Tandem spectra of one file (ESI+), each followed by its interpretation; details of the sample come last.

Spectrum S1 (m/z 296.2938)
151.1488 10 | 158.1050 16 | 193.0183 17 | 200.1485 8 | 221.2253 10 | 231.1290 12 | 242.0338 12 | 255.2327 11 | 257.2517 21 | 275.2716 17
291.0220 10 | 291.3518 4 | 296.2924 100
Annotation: Ion formula probably C19H38NO+. A better scan would help confirm this. Some main peaks are unassigned, so the spectrum may be mixed. Retention 5.8 min.

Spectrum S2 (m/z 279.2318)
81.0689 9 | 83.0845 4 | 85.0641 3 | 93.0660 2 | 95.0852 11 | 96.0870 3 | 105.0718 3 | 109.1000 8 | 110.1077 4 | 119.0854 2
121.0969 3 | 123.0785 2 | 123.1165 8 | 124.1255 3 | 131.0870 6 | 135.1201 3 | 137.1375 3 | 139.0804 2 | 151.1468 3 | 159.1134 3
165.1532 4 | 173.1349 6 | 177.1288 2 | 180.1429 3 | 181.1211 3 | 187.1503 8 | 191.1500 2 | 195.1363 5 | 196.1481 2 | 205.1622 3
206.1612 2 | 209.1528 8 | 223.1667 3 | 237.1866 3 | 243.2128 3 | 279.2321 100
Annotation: The ion is C18H31O2+. Retention 5.9 min.

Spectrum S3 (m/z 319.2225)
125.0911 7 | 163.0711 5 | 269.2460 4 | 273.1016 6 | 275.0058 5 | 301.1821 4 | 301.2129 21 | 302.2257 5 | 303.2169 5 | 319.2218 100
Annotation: Losses from the precursor: H2O to 301.2129. Ion formula probably C15H31N2O5+. Retention 5.9 min.

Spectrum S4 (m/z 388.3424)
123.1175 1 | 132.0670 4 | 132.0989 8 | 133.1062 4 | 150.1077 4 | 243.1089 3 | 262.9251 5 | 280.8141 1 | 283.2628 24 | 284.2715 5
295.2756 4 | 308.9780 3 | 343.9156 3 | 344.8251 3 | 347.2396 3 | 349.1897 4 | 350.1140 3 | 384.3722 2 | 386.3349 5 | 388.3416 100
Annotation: Ion formula probably C22H46NO4+. A better scan would help confirm this. Retention 6.0 min.

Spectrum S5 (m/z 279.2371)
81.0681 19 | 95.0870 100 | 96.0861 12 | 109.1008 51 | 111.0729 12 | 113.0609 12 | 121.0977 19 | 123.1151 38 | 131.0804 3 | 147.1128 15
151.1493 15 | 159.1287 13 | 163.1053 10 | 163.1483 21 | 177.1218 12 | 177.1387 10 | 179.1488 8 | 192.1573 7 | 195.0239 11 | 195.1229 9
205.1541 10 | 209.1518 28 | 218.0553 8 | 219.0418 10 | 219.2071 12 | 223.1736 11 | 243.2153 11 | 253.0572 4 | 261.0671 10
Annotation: Losses from the precursor: 2 H2O to 243.2153, C4H8 to 223.1736. Formula: undetermined. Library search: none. Retention 6.0 min.

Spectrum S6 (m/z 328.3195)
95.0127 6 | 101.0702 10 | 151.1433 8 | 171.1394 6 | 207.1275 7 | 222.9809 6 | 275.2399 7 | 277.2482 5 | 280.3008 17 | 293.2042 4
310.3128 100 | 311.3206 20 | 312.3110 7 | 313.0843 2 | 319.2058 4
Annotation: Ion formula probably C20H42NO2+. A better scan would help confirm this. Retention 6.0 min.

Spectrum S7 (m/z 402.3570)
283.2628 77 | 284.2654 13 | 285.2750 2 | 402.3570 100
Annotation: Likely 2-hexadecanoyloxyethyl-bis(2-hydroxyethyl)-methylazanium, CCCCCCCCCCCCCCCC(=O)OCC[N+](C)(CCO)CCO or a close isomer (C23H48NO4, [M]+). Retention 6.0 min.
Structure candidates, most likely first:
  2-hexadecanoyloxyethyl-bis(2-hydroxyethyl)-methylazanium, CCCCCCCCCCCCCCCC(=O)OCC[N+](C)(CCO)CCO as [M]+, p=70%
  2-[2-[2-(methylamino)ethoxy]ethoxy]ethyl hexadecanoate, CCCCCCCCCCCCCCCC(=O)OCCOCCOCCNC as [M+H]+, p=3%
  not listed, p=27%

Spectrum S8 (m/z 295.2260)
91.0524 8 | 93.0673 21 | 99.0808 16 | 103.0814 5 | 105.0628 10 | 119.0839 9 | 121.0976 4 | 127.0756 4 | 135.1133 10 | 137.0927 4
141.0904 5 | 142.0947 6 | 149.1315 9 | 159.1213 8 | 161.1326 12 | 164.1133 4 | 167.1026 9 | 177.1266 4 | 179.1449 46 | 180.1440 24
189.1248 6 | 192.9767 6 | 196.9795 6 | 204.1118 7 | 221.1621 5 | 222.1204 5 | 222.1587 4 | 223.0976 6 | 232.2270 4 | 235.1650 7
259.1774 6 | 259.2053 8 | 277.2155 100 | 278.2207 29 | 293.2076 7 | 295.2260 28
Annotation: Losses from the precursor: H2O to 277.2155. Tentatively the lipid FA 18:3;O (C18H30O3, [M+H]+). Retention 6.1 min.

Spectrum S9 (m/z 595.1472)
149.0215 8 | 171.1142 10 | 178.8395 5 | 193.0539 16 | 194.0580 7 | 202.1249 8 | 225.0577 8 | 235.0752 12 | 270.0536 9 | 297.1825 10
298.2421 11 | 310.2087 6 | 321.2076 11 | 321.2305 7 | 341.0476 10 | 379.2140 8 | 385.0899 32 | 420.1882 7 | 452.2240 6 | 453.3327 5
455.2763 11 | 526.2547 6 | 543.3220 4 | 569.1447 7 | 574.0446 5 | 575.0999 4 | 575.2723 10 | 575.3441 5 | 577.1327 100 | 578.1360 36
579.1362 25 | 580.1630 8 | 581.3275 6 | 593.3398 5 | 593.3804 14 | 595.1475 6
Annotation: Ion formula probably C30H27O13+. A better scan would help confirm this. Retention 6.1 min.

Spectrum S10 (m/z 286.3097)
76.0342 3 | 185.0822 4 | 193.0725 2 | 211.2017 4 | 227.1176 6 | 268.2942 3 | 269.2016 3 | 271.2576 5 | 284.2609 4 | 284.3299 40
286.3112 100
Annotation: The ion is C18H40NO+. A better scan would help confirm this. Retention 6.1 min.

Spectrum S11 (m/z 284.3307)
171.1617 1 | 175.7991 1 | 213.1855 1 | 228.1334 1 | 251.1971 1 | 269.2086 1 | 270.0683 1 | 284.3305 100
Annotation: Ion formula probably C19H42N+. Retention 6.1 min.

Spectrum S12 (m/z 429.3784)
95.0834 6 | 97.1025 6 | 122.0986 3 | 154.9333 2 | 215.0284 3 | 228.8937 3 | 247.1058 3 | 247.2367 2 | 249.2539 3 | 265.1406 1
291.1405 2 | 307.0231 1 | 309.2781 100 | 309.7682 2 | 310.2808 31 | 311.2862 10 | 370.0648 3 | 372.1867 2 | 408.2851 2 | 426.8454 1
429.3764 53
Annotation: The ion is C25H50NO4+. The selected precursor is its M+1 isotope peak. Retention 6.2 min.

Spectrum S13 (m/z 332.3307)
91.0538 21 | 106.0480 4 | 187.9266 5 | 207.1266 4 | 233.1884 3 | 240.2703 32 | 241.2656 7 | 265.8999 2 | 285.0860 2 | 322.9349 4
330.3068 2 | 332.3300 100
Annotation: [M]+ of C23H42N; a weak lead is Benzyl-dimethyl-tetradecylammonium, CCCCCCCCCCCCCC[N+](C)(C)Cc1ccccc1 or something close to it. Retention 6.2 min.

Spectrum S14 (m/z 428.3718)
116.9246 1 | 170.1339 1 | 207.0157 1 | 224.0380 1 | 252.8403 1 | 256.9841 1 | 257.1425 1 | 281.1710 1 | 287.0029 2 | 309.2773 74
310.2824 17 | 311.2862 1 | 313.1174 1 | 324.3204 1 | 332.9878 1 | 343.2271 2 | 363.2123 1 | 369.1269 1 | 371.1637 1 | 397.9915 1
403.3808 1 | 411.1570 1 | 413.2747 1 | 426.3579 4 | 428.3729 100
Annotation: The ion is C25H50NO4+. A better scan would help confirm this. Retention 6.2 min.

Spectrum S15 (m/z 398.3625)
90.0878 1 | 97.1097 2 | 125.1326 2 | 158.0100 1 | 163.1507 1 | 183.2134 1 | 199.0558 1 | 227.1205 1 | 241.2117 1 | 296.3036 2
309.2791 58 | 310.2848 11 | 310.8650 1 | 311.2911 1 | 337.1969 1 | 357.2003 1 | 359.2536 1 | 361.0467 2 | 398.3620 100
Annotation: The ion is C24H48NO3+. A better scan would help confirm this. Retention 6.2 min.

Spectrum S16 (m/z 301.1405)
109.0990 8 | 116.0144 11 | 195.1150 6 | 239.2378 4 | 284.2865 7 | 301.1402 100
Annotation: Ion formula probably C16H22NaO4+. Retention 6.3 min.

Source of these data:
Sample origin: Homo sapiens
Mass spectrometer: maXis
Preparation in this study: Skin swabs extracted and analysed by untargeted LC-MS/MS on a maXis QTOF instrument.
Material: skin swab
Clinical group: psoriasis
Dataset: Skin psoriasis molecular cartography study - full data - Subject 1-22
